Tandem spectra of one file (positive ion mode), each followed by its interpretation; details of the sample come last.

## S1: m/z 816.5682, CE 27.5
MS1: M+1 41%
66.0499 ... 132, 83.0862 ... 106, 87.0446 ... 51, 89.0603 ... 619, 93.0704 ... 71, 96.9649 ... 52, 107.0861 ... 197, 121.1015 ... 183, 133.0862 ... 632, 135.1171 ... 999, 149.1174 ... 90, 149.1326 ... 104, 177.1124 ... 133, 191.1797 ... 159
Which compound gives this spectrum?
Tentative composition C40H82NO15+. The call may need more than this one scan. Estimated probability 0.83. Observed at 63 s.
Chance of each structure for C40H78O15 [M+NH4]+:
- CCCCCCCC(=O)OCCOCCOCCOCCOCCOCCOCCOCCOCCOCCOCCOCCOC(=O)CCCCCCC: 0.31
- CCCCCCCCCC(=O)OCCOCCOCCOCCOCCOCCOCCOCCOCCOCCOCCOCCOC(=O)CCCCC: 0.08
- CCCCC(CC)C(=O)OCCOCCOCCOCCOCCOCCOCCOCCOCCOCCOCCOCCOC(=O)C(CC)CCCC: 0.08
- CCCCCCCC(=O)OCCOCCOCCOCCOCCOCCOCCOCCOCCOCCOCCOCCOC(=O)C(CC)CCCC: 0.06
- not listed: 0.47
Peak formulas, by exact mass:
- 191.1797 = C14H23+
- 177.1124 = C8H17O4+
- 149.1326 = C11H17+
- 149.1174 = C7H17O3+
- 133.0862 = C6H13O3+
- 107.0861 = C8H11+
- 93.0704 = C7H9+
- 89.0603 = C4H9O2+
- 87.0446 = C4H7O2+
- 83.0862 = C6H11+

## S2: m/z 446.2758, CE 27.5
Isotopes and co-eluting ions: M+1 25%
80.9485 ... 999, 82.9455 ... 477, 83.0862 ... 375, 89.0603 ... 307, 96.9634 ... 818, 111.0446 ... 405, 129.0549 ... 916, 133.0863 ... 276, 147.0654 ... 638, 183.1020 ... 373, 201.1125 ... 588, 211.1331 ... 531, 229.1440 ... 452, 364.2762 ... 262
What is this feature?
Likely formula C22H36O8 ([M+NH4]+, ion C22H40NO8+). Estimated probability 0.77. Observed at 71 s.
Chance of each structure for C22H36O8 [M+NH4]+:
- O=C1CCCCC(=O)OCCCCOC(=O)CCCCC(=O)OCCCCCCO1 (in silico): 0.10
- CC1(C)COC(=O)CCCCC(=O)OCC(C)(C)COC(=O)CCCCC(=O)OC1: 0.06
- not listed: 0.84
Peak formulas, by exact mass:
- 229.1440 = C12H21O4+
- 211.1331 = C12H19O3+
- 201.1125 = C10H17O4+
- 183.1020 = C10H15O3+
- 147.0654 = C6H11O4+
- 133.0863 = C6H13O3+
- 129.0549 = C6H9O3+
- 111.0446 = C6H7O2+
- 89.0603 = C4H9O2+
- 83.0862 = C6H11+

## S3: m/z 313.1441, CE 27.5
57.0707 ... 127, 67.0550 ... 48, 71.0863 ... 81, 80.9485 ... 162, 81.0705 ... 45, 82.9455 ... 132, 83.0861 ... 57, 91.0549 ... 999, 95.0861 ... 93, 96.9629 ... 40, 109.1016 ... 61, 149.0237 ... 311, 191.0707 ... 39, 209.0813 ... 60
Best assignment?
[M+H]+ of C19H20O4; probably Benzyl butyl phthalate, CCCCOC(=O)c1ccccc1C(=O)OCc1ccccc1 or a near isomer. Class: Benzene and substituted derivatives. Estimated probability 0.87. The spectrum may be mixed. Observed at 72 s.
Chance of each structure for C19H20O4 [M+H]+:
- Benzyl butyl phthalate, CCCCOC(=O)c1ccccc1C(=O)OCc1ccccc1: 0.87
- not listed: 0.13
Peak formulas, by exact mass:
- 209.0813 = C11H13O4+
- 149.0237 = C8H5O3+
- 109.1016 = C8H13+
- 95.0861 = C7H11+
- 91.0549 = C7H7+
- 83.0861 = C6H11+
- 81.0705 = C6H9+
- 71.0863 = C5H11+
- 67.0550 = C5H7+
- 57.0707 = C4H9+

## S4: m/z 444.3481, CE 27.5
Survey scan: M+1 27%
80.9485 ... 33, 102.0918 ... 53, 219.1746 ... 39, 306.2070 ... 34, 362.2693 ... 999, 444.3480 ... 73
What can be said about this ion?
Tentative composition C28H46NO3+. Observed at 83 s.

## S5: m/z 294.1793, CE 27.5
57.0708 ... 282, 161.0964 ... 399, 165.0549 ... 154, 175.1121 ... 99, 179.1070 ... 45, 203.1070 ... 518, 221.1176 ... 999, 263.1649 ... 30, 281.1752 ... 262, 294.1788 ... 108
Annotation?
Tentative composition C17H25O4+. The selected precursor is its M+1 isotope peak. Estimated probability 0.85. The spectrum may be mixed. Observed at 96 s.

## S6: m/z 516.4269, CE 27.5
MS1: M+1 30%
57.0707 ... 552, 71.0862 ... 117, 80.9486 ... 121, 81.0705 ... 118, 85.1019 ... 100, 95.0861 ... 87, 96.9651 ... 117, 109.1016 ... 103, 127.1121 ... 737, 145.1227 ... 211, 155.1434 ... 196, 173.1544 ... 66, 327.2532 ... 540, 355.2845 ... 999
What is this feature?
Ion formula C29H58NO6+; adduct and structure open. Class: Glycerolipids. Estimated probability 1.00. Observed at 98 s.
Peak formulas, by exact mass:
- 173.1544 = C10H21O2+
- 155.1434 = C10H19O+
- 145.1227 = C8H17O2+
- 127.1121 = C8H15O+
- 109.1016 = C8H13+
- 95.0861 = C7H11+
- 85.1019 = C6H13+
- 81.0705 = C6H9+
- 71.0862 = C5H11+
- 57.0707 = C4H9+

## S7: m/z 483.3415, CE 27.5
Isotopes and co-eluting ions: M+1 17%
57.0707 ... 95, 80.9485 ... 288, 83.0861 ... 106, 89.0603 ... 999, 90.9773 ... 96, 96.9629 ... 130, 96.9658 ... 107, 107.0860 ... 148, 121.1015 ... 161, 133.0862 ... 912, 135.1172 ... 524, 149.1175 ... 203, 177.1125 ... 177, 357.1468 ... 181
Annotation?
Small ions: 149.1175 C7H17O3+, 133.0862 C6H13O3+, 107.0860 C8H11+, 89.0603 C4H9O2+, 83.0861 C6H11+, 57.0707 C4H9+. Formula: undetermined. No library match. Observed at 115 s.

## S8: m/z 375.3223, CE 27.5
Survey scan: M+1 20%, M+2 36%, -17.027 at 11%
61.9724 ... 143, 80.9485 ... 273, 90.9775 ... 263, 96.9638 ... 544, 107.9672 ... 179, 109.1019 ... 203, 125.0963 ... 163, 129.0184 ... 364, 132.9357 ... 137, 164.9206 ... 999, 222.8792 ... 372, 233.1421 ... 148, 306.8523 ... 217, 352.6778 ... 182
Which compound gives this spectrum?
Small ions: 125.0963 C8H13O+, 109.1019 C8H13+. Formula: undetermined. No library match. Observed at 120 s.

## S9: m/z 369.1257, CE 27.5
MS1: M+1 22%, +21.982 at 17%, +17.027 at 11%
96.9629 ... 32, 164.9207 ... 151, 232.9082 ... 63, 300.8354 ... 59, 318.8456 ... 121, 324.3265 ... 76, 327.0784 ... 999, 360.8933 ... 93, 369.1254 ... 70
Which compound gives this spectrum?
Likely formula C21H21O4P ([M+H]+, ion C21H22O4P+). A better scan would help confirm this. Estimated probability 0.85. Observed at 123 s.
Chance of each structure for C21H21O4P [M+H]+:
- 2-Isopropylphenyl diphenyl phosphate, CC(C)c1ccccc1OP(=O)(Oc1ccccc1)Oc1ccccc1: 0.13
- not listed: 0.87
Peak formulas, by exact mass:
- 369.1254 = precursor
- 327.0784 = C18H16O4P+

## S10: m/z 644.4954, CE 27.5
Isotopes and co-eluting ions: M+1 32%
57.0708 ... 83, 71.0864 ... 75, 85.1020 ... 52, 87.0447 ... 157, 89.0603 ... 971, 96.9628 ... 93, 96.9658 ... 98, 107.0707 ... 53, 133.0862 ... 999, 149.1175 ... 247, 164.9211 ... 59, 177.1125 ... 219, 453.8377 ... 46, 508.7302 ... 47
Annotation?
[M+NH4]+ of C32H66O11; a weak lead is CCCCCCCCCCCCOCCOCCOCCOCCOCCOCCOCCOCCOCCOCCO or something close to it. Estimated probability 0.52. Observed at 126 s.
Chance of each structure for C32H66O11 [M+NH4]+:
- CCCCCCCCCCCCOCCOCCOCCOCCOCCOCCOCCOCCOCCOCCO: 0.52
- not listed: 0.48
Peak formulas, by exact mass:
- 177.1125 = C8H17O4+
- 149.1175 = C7H17O3+
- 133.0862 = C6H13O3+
- 107.0707 = C4H11O3+
- 89.0603 = C4H9O2+
- 87.0447 = C4H7O2+
- 85.1020 = C6H13+
- 71.0864 = C5H11+
- 57.0708 = C4H9+

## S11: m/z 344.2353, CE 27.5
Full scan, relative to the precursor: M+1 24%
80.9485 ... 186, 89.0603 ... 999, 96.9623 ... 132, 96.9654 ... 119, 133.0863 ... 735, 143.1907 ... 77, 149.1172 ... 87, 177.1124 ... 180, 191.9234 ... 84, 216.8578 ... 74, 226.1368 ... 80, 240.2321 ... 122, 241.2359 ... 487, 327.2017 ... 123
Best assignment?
Small ions: 133.0863 C6H13O3+, 89.0603 C4H9O2+. Formula: undetermined. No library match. Observed at 131 s.

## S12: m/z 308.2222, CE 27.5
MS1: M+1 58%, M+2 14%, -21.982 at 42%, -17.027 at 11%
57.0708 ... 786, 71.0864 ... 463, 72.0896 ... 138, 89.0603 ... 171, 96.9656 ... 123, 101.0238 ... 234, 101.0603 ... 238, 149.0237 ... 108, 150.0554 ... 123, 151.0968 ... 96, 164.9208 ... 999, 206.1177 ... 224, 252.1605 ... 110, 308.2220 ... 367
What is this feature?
Precursor loses C4H8 to 252.1605. Small ions: 101.0603 C5H9O2+, 101.0238 C4H5O3+, 89.0603 C4H9O2+, 71.0864 C5H11+. Formula: undetermined. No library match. Observed at 152 s.

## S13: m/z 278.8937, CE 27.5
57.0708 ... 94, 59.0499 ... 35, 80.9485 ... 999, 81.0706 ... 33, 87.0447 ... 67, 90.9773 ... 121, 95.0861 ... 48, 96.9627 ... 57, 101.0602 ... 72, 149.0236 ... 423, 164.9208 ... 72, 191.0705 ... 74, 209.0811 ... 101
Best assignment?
Formula: undetermined. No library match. The spectrum may be mixed. Observed at 160 s.

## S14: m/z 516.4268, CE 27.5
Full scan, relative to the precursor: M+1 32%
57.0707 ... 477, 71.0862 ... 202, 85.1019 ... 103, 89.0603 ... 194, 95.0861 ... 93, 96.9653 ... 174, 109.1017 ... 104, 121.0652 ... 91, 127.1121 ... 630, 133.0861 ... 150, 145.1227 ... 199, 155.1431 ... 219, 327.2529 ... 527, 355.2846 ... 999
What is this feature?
Ion formula C29H58NO6+; adduct and structure open. Class: Glycerolipids. Estimated probability 1.00. Observed at 162 s.
Peak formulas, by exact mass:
- 155.1431 = C10H19O+
- 145.1227 = C8H17O2+
- 127.1121 = C8H15O+
- 121.0652 = C8H9O+
- 109.1017 = C8H13+
- 95.0861 = C7H11+
- 85.1019 = C6H13+
- 71.0862 = C5H11+
- 57.0707 = C4H9+

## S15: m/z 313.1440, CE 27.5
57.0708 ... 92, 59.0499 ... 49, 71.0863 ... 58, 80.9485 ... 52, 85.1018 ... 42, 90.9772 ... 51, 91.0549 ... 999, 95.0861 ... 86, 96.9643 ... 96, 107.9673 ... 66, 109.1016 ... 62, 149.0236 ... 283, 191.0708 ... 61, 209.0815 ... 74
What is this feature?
[M+H]+ of C19H20O4; probably Benzyl butyl phthalate, CCCCOC(=O)c1ccccc1C(=O)OCc1ccccc1 or a near isomer. Class: Benzene and substituted derivatives. Estimated probability 0.88. The spectrum may be mixed. Observed at 165 s.
Chance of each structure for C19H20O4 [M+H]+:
- Benzyl butyl phthalate, CCCCOC(=O)c1ccccc1C(=O)OCc1ccccc1: 0.88
- not listed: 0.12
Peak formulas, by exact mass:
- 209.0815 = C11H13O4+
- 191.0708 = C11H11O3+
- 149.0236 = C8H5O3+
- 109.1016 = C8H13+
- 95.0861 = C7H11+
- 91.0549 = C7H7+
- 85.1018 = C6H13+
- 71.0863 = C5H11+
- 59.0499 = C3H7O+
- 57.0708 = C4H9+

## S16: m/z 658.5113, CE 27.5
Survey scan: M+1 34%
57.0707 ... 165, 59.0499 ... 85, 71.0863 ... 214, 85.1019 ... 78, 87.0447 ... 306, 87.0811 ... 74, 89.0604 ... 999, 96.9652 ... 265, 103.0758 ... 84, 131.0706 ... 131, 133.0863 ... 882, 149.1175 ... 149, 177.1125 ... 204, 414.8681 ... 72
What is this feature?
[M+NH4]+ of C33H68O11; a weak lead is CCCCCCCCCCCCOCCOCCCOCCOCCOCCOCCOCCOCCOCCOCCO or something close to it. Estimated probability 0.51. Observed at 166 s.
Chance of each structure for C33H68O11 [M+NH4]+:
- C13-Alcohol-10-ethoxylate, CCCCCCCCCCCCCOCCOCCOCCOCCOCCOCCOCCOCCOCCOCCO: 0.30
- CCCCCCCCCCCCOCCOCCCOCCOCCOCCOCCOCCOCCOCCOCCO: 0.08
- CCCCCCCCCCOCC(C)OCC(C)OCC(C)OCCOCCOCCOCCOCCOCCOCCO: 0.05
- CCCCCCCCCCCCOCC(C)OCCOCCOCCOCCOCCOCCOCCOCCOCCO (in silico): 0.03
- not listed: 0.54
Peak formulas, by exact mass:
- 177.1125 = C8H17O4+
- 149.1175 = C7H17O3+
- 133.0863 = C6H13O3+
- 131.0706 = C6H11O3+
- 103.0758 = C5H11O2+
- 89.0604 = C4H9O2+
- 87.0811 = C5H11O+
- 87.0447 = C4H7O2+
- 85.1019 = C6H13+
- 71.0863 = C5H11+
- 59.0499 = C3H7O+
- 57.0707 = C4H9+

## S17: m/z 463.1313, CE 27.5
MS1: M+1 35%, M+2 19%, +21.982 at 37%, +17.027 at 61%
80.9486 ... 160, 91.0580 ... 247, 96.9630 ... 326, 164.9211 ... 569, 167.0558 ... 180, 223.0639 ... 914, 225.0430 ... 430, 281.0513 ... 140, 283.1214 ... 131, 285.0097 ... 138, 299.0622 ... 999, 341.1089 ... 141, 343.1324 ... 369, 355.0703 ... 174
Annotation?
Formula: undetermined. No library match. Observed at 174 s.

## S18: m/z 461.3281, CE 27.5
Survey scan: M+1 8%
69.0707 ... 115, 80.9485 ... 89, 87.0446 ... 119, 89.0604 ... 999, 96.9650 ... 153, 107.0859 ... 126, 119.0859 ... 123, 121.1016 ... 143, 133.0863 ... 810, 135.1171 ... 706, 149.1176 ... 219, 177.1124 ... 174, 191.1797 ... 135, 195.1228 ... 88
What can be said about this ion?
Small ions: 149.1176 C7H17O3+, 133.0863 C6H13O3+, 119.0859 C9H11+, 107.0859 C8H11+, 89.0604 C4H9O2+, 87.0446 C4H7O2+, 69.0707 C5H9+. Formula: undetermined. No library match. Observed at 179 s.

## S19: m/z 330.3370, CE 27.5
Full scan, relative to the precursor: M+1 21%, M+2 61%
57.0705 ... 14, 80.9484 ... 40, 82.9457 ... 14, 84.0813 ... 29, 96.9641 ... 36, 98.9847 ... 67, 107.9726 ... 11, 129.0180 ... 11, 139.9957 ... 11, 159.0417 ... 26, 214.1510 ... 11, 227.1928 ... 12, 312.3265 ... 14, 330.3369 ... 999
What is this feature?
Ion formula C20H44NO2+; adduct and structure open. A better scan would help confirm this. Observed at 185 s.

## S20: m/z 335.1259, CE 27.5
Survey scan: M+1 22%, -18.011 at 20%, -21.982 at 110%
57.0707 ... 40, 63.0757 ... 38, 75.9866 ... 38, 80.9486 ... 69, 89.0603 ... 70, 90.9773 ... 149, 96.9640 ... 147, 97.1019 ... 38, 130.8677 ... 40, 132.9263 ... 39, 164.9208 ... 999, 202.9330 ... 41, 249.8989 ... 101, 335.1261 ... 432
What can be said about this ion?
Ion formula C19H20NaO4+; adduct and structure open. Another ion of the same compound would help confirm this. Some main peaks are unassigned, so the spectrum may be mixed. Observed at 190 s.

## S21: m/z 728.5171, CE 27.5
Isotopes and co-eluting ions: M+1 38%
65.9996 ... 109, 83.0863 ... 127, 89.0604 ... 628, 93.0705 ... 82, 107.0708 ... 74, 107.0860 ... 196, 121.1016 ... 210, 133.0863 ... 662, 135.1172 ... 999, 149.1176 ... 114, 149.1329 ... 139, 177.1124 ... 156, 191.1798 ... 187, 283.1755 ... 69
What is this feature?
Tentative composition C36H74NO13+. The call may need more than this one scan. Estimated probability 0.81. Observed at 191 s.
Chance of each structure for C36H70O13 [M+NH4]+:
- CCCCCCCCCC(=O)OCCOCCOCCOCCOCCOCCOCCOCCOCCOCCOC(=O)CCCCC: 0.12
- CCCCC(CC)C(=O)OCCOCCOCCOCCOCCOCCOCCOCCOCCOCCOC(=O)C(CC)CCCC: 0.08
- CCCCCCCC(=O)OCCOCCOCCOCCOCCOCCOCCOCCOCCOCCOC(=O)C(CC)CCCC: 0.04
- not listed: 0.76
Peak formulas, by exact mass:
- 283.1755 = C12H27O7+
- 191.1798 = C14H23+
- 177.1124 = C8H17O4+
- 149.1329 = C11H17+
- 149.1176 = C7H17O3+
- 133.0863 = C6H13O3+
- 107.0860 = C8H11+
- 107.0708 = C4H11O3+
- 93.0705 = C7H9+
- 89.0604 = C4H9O2+
- 83.0863 = C6H11+

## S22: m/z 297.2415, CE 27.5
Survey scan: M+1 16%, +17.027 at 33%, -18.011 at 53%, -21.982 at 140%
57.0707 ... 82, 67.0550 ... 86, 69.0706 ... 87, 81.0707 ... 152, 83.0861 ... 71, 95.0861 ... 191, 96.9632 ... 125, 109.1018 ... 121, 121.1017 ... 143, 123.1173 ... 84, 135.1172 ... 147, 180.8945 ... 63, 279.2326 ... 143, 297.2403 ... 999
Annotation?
Precursor loses H2O to 279.2326. Small ions: 109.1018 C8H13+, 95.0861 C7H11+, 83.0861 C6H11+, 81.0707 C6H9+, 69.0706 C5H9+, 67.0550 C5H7+, 57.0707 C4H9+. Candidate ion formulas, none certain: C16H34NaO3+ 0.08. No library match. Observed at 203 s.

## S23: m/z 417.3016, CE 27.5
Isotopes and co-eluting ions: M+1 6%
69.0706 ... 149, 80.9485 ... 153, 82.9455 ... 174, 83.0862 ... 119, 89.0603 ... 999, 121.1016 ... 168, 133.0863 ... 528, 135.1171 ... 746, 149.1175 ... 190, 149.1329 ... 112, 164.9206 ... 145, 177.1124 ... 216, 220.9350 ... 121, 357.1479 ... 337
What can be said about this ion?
Small ions: 149.1329 C11H17+, 149.1175 C7H17O3+, 133.0863 C6H13O3+, 89.0603 C4H9O2+, 83.0862 C6H11+, 69.0706 C5H9+. Formula: undetermined. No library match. Observed at 203 s.

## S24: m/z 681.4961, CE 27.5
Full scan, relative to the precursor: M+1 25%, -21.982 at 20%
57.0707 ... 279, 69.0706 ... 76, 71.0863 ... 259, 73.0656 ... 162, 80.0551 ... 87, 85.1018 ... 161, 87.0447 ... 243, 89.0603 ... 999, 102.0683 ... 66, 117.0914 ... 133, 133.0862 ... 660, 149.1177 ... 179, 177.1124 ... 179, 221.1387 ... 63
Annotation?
Small ions: 149.1177 C7H17O3+, 133.0862 C6H13O3+, 117.0914 C6H13O2+, 89.0603 C4H9O2+, 87.0447 C4H7O2+, 85.1018 C6H13+, 73.0656 C4H9O+, 71.0863 C5H11+, 69.0706 C5H9+, 57.0707 C4H9+. Candidate ion formulas, none certain: C39H69O9+ 0.33. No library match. Observed at 243 s.

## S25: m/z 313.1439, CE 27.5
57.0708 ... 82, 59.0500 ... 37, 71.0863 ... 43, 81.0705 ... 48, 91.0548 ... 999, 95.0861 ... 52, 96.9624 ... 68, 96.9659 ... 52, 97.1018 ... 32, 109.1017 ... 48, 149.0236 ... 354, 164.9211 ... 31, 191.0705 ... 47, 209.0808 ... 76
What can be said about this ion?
[M+H]+ of C19H20O4; probably Benzyl butyl phthalate, CCCCOC(=O)c1ccccc1C(=O)OCc1ccccc1 or a near isomer. Estimated probability 0.89. The spectrum may be mixed. Observed at 262 s.
Chance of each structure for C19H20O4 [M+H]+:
- Benzyl butyl phthalate, CCCCOC(=O)c1ccccc1C(=O)OCc1ccccc1: 0.89
- not listed: 0.11
Peak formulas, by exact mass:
- 191.0705 = C11H11O3+
- 149.0236 = C8H5O3+
- 109.1017 = C8H13+
- 95.0861 = C7H11+
- 91.0548 = C7H7+
- 81.0705 = C6H9+
- 71.0863 = C5H11+
- 57.0708 = C4H9+

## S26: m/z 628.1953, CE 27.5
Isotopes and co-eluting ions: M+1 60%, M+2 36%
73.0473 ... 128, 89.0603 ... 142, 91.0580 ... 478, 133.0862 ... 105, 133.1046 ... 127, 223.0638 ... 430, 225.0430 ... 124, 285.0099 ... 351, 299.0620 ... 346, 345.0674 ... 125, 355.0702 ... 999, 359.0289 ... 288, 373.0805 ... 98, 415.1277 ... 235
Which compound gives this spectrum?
Reads as siloxane background ion. Estimated probability 0.95. Observed at 307 s.

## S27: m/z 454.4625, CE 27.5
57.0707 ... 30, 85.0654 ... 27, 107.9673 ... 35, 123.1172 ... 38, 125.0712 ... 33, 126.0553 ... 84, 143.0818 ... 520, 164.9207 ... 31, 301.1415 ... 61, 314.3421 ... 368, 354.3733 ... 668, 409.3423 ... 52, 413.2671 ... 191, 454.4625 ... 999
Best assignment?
Tentative composition C29H60NO2+. The spectrum may be mixed. Observed at 310 s.

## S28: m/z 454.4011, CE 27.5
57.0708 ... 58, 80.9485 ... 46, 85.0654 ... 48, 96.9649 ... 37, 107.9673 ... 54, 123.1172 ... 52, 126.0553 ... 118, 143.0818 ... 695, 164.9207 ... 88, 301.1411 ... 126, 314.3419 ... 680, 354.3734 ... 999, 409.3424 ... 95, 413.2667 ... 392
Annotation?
Small ions: 143.0818 C6H11N2O2+, 126.0553 C6H8NO2+. Formula: undetermined. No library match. The spectrum may be mixed. Observed at 310 s.

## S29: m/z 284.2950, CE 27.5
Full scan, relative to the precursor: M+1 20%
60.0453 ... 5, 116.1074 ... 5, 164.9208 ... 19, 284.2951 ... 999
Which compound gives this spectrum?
Ion formula C18H38NO+; adduct and structure open. Observed at 319 s.

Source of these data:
Organism or sample type: Homo sapiens
Mass spectrometer: Thermo Q Exactive Orbitrap
This injection: material: adipose tissue; clinical group: healthy; extract: hexane phase (neutral lipids); extraction phase: HEX; sample source: Abdominal WAT
Title: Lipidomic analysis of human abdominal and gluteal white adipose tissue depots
